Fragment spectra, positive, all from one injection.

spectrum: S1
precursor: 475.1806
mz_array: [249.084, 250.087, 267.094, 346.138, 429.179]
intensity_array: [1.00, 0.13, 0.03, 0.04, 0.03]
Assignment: [2M+Na]+ of C10H14N2O4; a weak lead is PyroGlu-Pro, O=C1CCC(C(=O)N2CCCC2C(=O)O)N1 or something close to it. Another ion of the same compound would help confirm this. Estimated probability 0.53. tR 0.6 min.

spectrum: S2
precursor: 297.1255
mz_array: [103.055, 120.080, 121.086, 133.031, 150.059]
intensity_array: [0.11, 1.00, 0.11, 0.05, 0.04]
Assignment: [M+H]+ of C14H20N2O3S; a weak lead is H-Phe-Met-OH, CSCCC(NC(=O)C(N)Cc1ccccc1)C(=O)O or something close to it. Class: Carboxylic acids and derivatives. Estimated probability 0.50. tR 2.8 min.
Peak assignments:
  103.055 C8H7+
  120.080 C8H10N+
  133.031 C5H9O2S+
  150.059 C5H12NO2S+
Ranked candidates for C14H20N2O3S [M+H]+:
  H-Phe-Met-OH, CSCCC(NC(=O)C(N)Cc1ccccc1)C(=O)O: 0.50
  something else: 0.50

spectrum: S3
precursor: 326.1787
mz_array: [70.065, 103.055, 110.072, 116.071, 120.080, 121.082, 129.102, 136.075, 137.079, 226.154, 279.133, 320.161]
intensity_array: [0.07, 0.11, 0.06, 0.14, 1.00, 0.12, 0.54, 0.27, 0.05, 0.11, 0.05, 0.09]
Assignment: Low-mass fragments fit 116.071 C5H10NO2+, 103.055 C8H7+, 70.065 C4H8N+. tR 3.5 min.

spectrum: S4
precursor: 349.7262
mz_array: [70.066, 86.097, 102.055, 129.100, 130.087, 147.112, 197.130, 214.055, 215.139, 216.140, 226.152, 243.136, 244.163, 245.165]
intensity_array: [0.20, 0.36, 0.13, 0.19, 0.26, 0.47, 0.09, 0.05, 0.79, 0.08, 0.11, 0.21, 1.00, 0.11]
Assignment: Low-mass fragments fit 147.112 C6H15N2O2+, 102.055 C4H8NO2+, 86.097 C5H12N+, 70.066 C4H8N+. Commonly read as 86.097 (leucine or isoleucine immonium), 70.066 (proline immonium), though other structures fit. tR 3.5 min.

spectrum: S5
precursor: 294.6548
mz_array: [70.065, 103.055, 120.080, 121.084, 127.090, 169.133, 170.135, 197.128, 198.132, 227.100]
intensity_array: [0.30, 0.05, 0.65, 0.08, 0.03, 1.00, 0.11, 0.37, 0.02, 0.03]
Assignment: Low-mass fragments fit 70.065 C4H8N+. Commonly read as 70.065 (proline immonium), though other structures fit. tR 3.7 min.

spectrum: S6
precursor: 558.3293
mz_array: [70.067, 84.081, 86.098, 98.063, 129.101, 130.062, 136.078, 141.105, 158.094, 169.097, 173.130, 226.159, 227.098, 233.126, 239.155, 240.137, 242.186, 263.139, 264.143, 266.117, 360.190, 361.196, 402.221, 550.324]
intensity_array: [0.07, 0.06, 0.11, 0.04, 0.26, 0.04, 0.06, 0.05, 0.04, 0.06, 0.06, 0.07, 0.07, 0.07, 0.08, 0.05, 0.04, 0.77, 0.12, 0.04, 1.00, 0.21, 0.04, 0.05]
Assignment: [M+H]+ of C29H43N5O6; a weak lead is CC(C)C(N)C(=O)NC(C(=O)N1CCCC1C(=O)N1CCCC1C(=O)NC(Cc1ccccc1)C(=O)O)C(C)C or something close to it. Class: Polypeptides. Estimated probability 0.64. tR 4.1 min.
Peak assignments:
  84.081 C5H10N+
  129.101 C6H13N2O+
  169.097 C8H13N2O2+
  226.159 C16H20N+
  227.098 C5H15N4O6+
  239.155 C16H19N2+
  240.137 C16H18NO+
  242.186 C12H24N3O2+
  263.139 C14H19N2O3+
  266.117 C17H16NO2+
  360.190 C19H26N3O4+
Ranked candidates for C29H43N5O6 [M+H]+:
  CC(C)C(N)C(=O)NC(C(=O)N1CCCC1C(=O)N1CCCC1C(=O)NC(Cc1ccccc1)C(=O)O)C(C)C: 0.64
  something else: 0.36

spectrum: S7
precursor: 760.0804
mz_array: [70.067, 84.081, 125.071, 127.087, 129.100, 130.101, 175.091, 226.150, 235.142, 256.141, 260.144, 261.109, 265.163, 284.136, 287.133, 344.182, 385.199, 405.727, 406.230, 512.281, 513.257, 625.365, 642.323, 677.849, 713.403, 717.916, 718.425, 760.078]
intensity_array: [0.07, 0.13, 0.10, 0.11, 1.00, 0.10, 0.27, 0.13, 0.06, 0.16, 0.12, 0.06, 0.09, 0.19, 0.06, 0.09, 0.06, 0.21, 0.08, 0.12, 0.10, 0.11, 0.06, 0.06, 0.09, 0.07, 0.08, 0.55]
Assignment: Low-mass fragments fit 127.087 C6H11N2O+, 84.081 C5H10N+. tR 4.2 min.

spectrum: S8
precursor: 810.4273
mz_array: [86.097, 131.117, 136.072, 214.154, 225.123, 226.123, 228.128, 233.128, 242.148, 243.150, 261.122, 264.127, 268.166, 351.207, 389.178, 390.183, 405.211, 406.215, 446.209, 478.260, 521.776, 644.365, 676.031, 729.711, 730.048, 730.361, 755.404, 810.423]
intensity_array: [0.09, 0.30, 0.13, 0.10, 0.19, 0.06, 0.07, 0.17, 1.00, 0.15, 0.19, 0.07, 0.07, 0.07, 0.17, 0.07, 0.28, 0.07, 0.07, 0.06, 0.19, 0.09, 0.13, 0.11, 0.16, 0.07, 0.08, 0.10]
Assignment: Low-mass fragments fit 86.097 C5H12N+. tR 4.4 min.

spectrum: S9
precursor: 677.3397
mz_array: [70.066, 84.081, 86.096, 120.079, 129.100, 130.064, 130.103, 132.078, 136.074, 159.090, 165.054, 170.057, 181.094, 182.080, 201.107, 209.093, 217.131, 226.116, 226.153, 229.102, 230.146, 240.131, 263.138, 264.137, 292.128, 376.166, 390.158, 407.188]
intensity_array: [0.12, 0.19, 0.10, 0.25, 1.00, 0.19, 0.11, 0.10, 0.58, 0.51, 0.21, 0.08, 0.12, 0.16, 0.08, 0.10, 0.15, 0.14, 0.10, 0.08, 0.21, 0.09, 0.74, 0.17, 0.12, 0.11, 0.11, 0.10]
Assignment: Low-mass fragments fit 130.064 C9H8N+, 86.096 C5H12N+, 84.081 C5H10N+, 70.066 C4H8N+. Commonly read as 130.064 (indole methylene), 84.081 (lysine or pipecolate immonium), though other structures fit. tR 4.4 min.

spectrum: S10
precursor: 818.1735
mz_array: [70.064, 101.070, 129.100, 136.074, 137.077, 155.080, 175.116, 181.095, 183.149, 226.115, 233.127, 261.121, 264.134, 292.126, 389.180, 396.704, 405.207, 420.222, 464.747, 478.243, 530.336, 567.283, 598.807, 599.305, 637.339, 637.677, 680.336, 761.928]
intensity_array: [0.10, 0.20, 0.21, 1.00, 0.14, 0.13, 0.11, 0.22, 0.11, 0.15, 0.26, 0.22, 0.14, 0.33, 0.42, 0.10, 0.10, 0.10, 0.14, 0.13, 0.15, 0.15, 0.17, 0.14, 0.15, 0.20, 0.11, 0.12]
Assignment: Low-mass fragments fit 101.070 C4H9N2O+, 70.064 C4H8N+. tR 4.5 min.

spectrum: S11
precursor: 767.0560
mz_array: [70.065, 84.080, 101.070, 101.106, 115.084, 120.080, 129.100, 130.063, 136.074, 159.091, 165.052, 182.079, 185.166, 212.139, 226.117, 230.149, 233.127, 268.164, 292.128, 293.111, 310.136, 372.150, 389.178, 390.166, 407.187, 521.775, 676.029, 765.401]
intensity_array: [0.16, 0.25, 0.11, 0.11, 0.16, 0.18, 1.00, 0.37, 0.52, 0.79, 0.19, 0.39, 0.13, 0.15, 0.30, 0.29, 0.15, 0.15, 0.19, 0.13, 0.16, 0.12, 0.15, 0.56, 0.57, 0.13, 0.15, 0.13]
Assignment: Low-mass fragments fit 159.091 C10H11N2+, 120.080 C8H10N+, 101.106 C5H13N2+, 101.070 C4H9N2O+, 84.080 C5H10N+, 70.065 C4H8N+. Commonly read as 159.091 (tryptophan immonium), 120.080 (phenylalanine immonium), 84.080 (lysine or pipecolate immonium), though other structures fit. tR 4.5 min.

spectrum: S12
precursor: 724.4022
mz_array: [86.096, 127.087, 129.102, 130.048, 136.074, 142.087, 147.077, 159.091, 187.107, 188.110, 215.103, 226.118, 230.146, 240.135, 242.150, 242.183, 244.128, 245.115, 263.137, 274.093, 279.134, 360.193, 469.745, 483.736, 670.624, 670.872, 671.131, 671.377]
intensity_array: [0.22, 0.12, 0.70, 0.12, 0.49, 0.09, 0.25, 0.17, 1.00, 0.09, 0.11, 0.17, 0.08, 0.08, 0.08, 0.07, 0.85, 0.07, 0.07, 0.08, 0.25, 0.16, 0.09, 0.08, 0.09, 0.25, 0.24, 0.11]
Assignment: Low-mass fragments fit 142.087 C7H12NO2+, 86.096 C5H12N+. Commonly read as 86.096 (leucine or isoleucine immonium), though other structures fit. tR 4.6 min.

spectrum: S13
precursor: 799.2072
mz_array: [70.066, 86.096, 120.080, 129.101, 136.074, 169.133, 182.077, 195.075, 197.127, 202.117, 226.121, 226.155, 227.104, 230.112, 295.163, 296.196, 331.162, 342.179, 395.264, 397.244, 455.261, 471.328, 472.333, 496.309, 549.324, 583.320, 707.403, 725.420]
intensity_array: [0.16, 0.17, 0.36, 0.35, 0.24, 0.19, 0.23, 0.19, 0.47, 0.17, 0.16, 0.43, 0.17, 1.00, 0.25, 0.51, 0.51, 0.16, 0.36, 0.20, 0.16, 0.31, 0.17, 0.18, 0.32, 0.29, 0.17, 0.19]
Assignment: Low-mass fragments fit 120.080 C8H10N+, 86.096 C5H12N+, 70.066 C4H8N+. Commonly read as 120.080 (phenylalanine immonium), 86.096 (leucine or isoleucine immonium), 70.066 (proline immonium), though other structures fit. tR 4.6 min.

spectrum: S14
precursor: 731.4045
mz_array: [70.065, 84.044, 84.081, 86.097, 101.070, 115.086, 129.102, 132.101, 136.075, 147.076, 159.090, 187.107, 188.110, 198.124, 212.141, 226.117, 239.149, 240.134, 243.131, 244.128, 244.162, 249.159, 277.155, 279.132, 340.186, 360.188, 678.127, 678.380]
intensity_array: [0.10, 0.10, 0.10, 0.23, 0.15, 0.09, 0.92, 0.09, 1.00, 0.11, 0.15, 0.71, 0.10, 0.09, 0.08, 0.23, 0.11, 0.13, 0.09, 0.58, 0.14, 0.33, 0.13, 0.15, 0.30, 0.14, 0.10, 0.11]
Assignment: Low-mass fragments fit 115.086 C5H11N2O+, 101.070 C4H9N2O+, 86.097 C5H12N+, 84.081 C5H10N+, 84.044 C4H6NO+, 70.065 C4H8N+. Commonly read as 86.097 (leucine or isoleucine immonium), though other structures fit. tR 4.7 min.

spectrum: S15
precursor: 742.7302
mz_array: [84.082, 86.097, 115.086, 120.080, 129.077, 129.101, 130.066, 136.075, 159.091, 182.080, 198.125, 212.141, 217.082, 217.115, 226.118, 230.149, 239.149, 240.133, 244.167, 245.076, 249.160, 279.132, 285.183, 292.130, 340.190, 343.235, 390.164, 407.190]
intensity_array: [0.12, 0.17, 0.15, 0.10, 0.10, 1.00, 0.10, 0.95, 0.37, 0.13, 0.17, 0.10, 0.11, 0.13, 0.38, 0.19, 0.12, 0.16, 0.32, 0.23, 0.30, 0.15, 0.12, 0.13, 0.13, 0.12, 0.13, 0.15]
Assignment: Low-mass fragments fit 130.066 C9H8N+, 120.080 C8H10N+, 115.086 C5H11N2O+, 86.097 C5H12N+. Commonly read as 86.097 (leucine or isoleucine immonium), though other structures fit. tR 4.7 min.

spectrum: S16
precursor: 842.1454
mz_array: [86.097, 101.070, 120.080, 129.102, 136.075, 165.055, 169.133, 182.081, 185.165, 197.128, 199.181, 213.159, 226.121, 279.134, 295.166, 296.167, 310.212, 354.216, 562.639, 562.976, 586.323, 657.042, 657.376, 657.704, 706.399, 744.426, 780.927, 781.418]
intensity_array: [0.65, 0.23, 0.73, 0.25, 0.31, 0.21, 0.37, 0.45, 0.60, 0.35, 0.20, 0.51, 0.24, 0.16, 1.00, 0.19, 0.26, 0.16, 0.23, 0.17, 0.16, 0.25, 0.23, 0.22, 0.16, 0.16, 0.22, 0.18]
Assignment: Low-mass fragments fit 120.080 C8H10N+, 101.070 C4H9N2O+, 86.097 C5H12N+. Commonly read as 120.080 (phenylalanine immonium), 86.097 (leucine or isoleucine immonium), though other structures fit. tR 4.7 min.

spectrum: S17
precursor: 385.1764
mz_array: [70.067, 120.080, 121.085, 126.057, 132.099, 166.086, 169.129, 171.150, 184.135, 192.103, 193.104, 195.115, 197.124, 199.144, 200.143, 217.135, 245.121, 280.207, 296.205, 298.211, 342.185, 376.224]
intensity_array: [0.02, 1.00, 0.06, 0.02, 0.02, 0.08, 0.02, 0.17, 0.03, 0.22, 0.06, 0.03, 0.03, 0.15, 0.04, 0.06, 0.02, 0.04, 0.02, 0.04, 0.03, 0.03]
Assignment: Low-mass fragments fit 171.150 C9H19N2O+, 120.080 C8H10N+. Commonly read as 120.080 (phenylalanine immonium), though other structures fit. tR 4.7 min.

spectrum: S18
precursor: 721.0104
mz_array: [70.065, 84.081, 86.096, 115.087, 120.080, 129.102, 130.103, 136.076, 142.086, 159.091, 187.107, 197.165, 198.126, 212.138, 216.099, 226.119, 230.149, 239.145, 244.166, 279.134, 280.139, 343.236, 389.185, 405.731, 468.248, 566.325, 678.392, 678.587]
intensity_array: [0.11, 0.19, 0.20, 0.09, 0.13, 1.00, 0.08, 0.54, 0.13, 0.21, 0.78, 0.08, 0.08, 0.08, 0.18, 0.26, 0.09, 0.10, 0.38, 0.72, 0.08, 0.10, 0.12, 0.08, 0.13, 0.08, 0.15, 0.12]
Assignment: Low-mass fragments fit 120.080 C8H10N+, 115.087 C5H11N2O+, 86.096 C5H12N+, 84.081 C5H10N+, 70.065 C4H8N+. Commonly read as 86.096 (leucine or isoleucine immonium), 84.081 (lysine or pipecolate immonium), though other structures fit. tR 4.8 min.

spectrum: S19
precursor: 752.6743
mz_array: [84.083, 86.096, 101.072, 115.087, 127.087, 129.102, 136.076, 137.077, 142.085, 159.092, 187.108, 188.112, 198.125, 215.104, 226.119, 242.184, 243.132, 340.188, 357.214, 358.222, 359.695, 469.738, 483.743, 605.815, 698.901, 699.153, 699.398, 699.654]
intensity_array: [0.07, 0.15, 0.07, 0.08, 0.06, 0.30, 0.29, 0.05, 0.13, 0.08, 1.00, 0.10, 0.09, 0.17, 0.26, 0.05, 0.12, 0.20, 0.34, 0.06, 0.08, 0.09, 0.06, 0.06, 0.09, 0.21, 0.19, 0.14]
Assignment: Low-mass fragments fit 136.076 C8H10NO+, 127.087 C6H11N2O+, 115.087 C5H11N2O+, 86.096 C5H12N+. Commonly read as 136.076 (tyrosine immonium), though other structures fit. tR 4.8 min.

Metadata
Source given for the study: food metagenome
Mass spectrometer: maXis
Extract: ethanol-water (19:1)
Method: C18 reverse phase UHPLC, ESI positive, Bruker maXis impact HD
Material: Cheese_goat_hard
Setting: solid material, frozen
Dataset: GFOP - Food - Beverage - Data set 1
Tags: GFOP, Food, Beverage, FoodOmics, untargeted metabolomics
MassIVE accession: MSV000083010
